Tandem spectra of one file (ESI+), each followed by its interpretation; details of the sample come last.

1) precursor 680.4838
- big peaks, 33-100%: 383.1392 [C22H24O4P+] / 439.2030 [C26H32O4P+] / 495.2654 [C30H40O4P+] / 551.3293 [C34H48O4P+] / 607.3932 [C38H56O4P+ loss of C4H11N] / 663.4534 [C42H64O4P+ loss of NH3] / 664.4585
- mid-size peaks, 8-33%: 251.0472 / 307.1096 / 327.0806 / 440.2107 / 496.2713 / 552.3235 [C33H47NO4P+] / 608.3908 [C37H55NO4P+ loss of C5H12]
- small peaks, 0-8%: 328.0818 / 384.1388 [C21H23NO4P+] / 475.1077 / 497.2694
-> [M+NH4]+ of C42H63O4P, probably Tris(2,4-di-tert-butylphenyl)phosphate, CC(C)(C)c1ccc(OP(=O)(Oc2ccc(C(C)(C)C)cc2C(C)(C)C)Oc2ccc(C(C)(C)C)cc2C(C)(C)C)c(C(C)(C)C)c1. Likely class: Organic phosphoric acids and derivatives. It comes off at 321 s.
Structure candidates for C42H63O4P [M+NH4]+, most likely first: 0.83 Tris(2,4-di-tert-butylphenyl)phosphate, CC(C)(C)c1ccc(OP(=O)(Oc2ccc(C(C)(C)C)cc2C(C)(C)C)Oc2ccc(C(C)(C)C)cc2C(C)(C)C)c(C(C)(C)C)c1 | 0.17 none of these

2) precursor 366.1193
- big peaks, 33-100%: 186.0546 [C11H8NO2+] / 214.0502 [C12H8NO3+] / 246.0763 [C13H12NO4+] / 274.0690 [C14H12NO5+ loss of C3H8O3] / 324.1072 [C15H18NO7+ loss of C2H2O] / 352.1044 [C16H18NO8+ loss of CH2]
- mid-size peaks, 8-33%: 94.0294 [C5H4NO+] / 103.0521 / 118.0670 [C8H8N+] / 130.0644 [C9H8N+] / 158.0606 [C10H8NO+] / 175.0629 / 190.0840 / 219.0635 [C12H11O4+] / 230.0470 [C12H8NO4+] / 242.0420 / 306.0975 [C15H16NO6+ loss of C2H4O2] / 366.1232
-> Ion formula probably C17H20NO8+. It comes off at 136 s.
Structure candidates for C17H19NO8 [M+H]+, most likely first: 0.34 tetramethyl 1-methyl-7aH-indole-2,3,3a,4-tetracarboxylate, COC(=O)C1=CC=CC2N(C)C(C(=O)OC)=C(C(=O)OC)C12C(=O)OC | 0.08 COC(=O)C1=C(C(=O)OC)N(C)C2C=CC(C(=O)OC)C(C(=O)OC)=C12 | 0.05 COC(=O)C1=C(C(=O)OC)C(C(=O)OC)C(C(=O)OC)=C2C1C=CN2C | 0.53 none of these

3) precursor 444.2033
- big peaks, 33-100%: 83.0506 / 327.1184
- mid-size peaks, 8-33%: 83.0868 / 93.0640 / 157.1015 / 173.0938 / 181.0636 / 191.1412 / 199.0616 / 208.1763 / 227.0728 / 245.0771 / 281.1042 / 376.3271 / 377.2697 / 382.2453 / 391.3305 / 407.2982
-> Ion formula C24H30NO7+; adduct and structure open. It comes off at 245 s.

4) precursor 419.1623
- big peaks, 33-100%: 199.0149 [C9H8ClO3+]
- mid-size peaks, 8-33%: 81.0686 [C6H9+] / 105.0686 [C8H9+] / 133.1005 [C10H13+] / 147.0799 [C10H11O+] / 176.0832 / 201.0149 / 209.0399 / 209.0892 / 233.0405 / 237.0342 / 291.0738 / 327.0783 / 345.1169
- small peaks, 0-8%: 123.0633 [C4H11O4+] / 159.1176 [C12H15+] / 163.1107 [C11H15O+] / 181.0708
-> C23H28ClO5+; most likely C23H27ClO5 as [M+H]+. No structure assigned. A better scan would help confirm this. It comes off at 230 s.
Structure candidates for C23H27ClO5 [M+H]+, most likely first: 0.25 CC(=CCc1c(O)c(Cl)c(C)c(C=O)c1O)CCC=C(C)C1=CC(=O)C(C)(C)O1 | 0.75 none of these

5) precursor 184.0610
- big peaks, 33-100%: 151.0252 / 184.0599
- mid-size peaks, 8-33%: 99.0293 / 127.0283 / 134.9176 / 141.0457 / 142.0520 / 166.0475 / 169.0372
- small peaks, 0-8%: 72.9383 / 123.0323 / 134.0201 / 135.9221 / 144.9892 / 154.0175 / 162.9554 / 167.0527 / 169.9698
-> Ion formula probably C8H10NO4+. It comes off at 133 s.
Structure candidates for C8H9NO4 [M+H]+, most likely first: 0.07 4-hydroxyimino-2,6-dimethoxycyclohexa-2,5-dien-1-one, COC1=CC(=NO)C=C(OC)C1=O | 0.04 3-amino-2-hydroxy-4-methoxybenzoic acid, COc1ccc(C(=O)O)c(O)c1N | 0.89 none of these

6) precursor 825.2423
- big peaks, 33-100%: 367.1169 [C21H19O6+] / 395.1113
- mid-size peaks, 8-33%: 195.0734 / 294.0532 / 334.0851 / 339.0798 / 349.1062 [C21H17O5+] / 368.1083 / 373.1765 [C25H25O3+] / 383.0890 / 396.1097 / 413.1172 / 482.6568 / 618.2872 / 787.2046 / 788.1240
- small peaks, 0-8%: 220.0671 / 422.1738
-> Ion formula probably C44H41O16+. This ion alone may not settle the call. It comes off at 199 s.

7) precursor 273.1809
- big peaks, 33-100%: 72.0820 [C4H10N+] / 86.0964 [C5H12N+]
- mid-size peaks, 8-33%: 73.0863 / 87.0840 / 105.0673 [C3H9N2O2+] / 107.0816 [C3H11N2O2+] / 108.9945 / 114.0912 [C6H12NO+] / 118.0891 / 128.1052 [C7H14NO+] / 134.9649 / 142.0827 / 194.9901 / 197.1218 / 206.0721 / 216.0526 / 218.2119 / 232.1334
-> C13H25N2O4+; most likely C13H24N2O4 as [M+H]+. No structure assigned. Likely class: Carboxylic acids and derivatives. It comes off at 136 s.
Structure candidates for C13H24N2O4 [M+H]+, most likely first: 0.09 CC(=O)NC(C(=O)NC(CC(C)C)C(=O)O)C(C)C | 0.04 CCC(C)C(NC(=O)C(NC(C)=O)C(C)C)C(=O)O (in silico) | 0.03 CC(=O)NC(CC(C)C)C(=O)NC(C(=O)O)C(C)C | 0.84 none of these

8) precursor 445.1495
- big peaks, 33-100%: 339.0432 / 383.1153 [C21H19O7+ loss of C2H6O2] / 427.1375 [C23H23O8+ loss of H2O] / 445.1477 [C23H25O9+ (precursor)]
- mid-size peaks, 8-33%: 283.0581 [C16H11O5+] / 295.0543 / 310.0443 / 311.0533 [C17H11O6+] / 312.0583 / 325.0655 / 338.0421 / 340.0551 / 374.1390 / 428.1418
- small peaks, 0-8%: 271.0580 [C15H11O5+] / 311.0117 / 379.0788 [C21H15O7+ loss of C2H10O2] / 384.1298
-> Ion formula probably C23H25O9+. It comes off at 172 s.

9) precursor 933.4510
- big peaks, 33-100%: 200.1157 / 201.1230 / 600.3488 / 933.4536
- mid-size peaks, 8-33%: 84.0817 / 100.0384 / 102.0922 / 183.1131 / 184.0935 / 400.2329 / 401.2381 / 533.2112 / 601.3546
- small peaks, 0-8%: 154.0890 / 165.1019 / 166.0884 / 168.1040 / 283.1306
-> Ion formula probably C44H70NO20+. What was isolated is the M+1 isotope of that ion. It comes off at 160 s.

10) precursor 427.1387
- big peaks, 33-100%: 339.0482 [C18H11O7+ loss of C5H12O] / 427.1367 [C23H23O8+ (precursor)]
- mid-size peaks, 8-33%: 311.0518 [C17H11O6+]
- small peaks, 0-8%: 255.0636 [C15H11O4+] / 283.0586 [C16H11O5+] / 308.0661 / 309.0361 [C17H9O6+] / 310.0424 / 325.0681 [C18H13O6+] / 337.0285 / 338.0394 / 340.0513 / 379.0793 [C21H15O7+ loss of C2H8O] / 409.1233
-> Tentatively COc1c2c(cc3oc4c(C(O)CC(C)(C)O)ccc(O)c4c(=O)c13)OC1OC=CC21 (C23H22O8, [M+H]+). Likely class: Benzopyrans. It comes off at 192 s.
Structure candidates for C23H22O8 [M+H]+, most likely first: 0.69 COc1c2c(cc3oc4c(C(O)CC(C)(C)O)ccc(O)c4c(=O)c13)OC1OC=CC21 | 0.31 none of these

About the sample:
Acquired on: Maxis II HD Bruker q-TOF
Preparation in this study: Pooled pure compounds per plate column, analysed by LC-ESI-MS/MS on a Maxis II HD Bruker q-TOF in positive mode with one LC method.
Material: 3-(2,3-dihydroxy-5-methylphenoxy)-5-methylbenzene-1,2-diol
Run type: standard
Study: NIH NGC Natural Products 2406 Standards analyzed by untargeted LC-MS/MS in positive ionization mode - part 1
Tags: Natural Products, NIH, Standards, Spectral libraries, Pure compounds
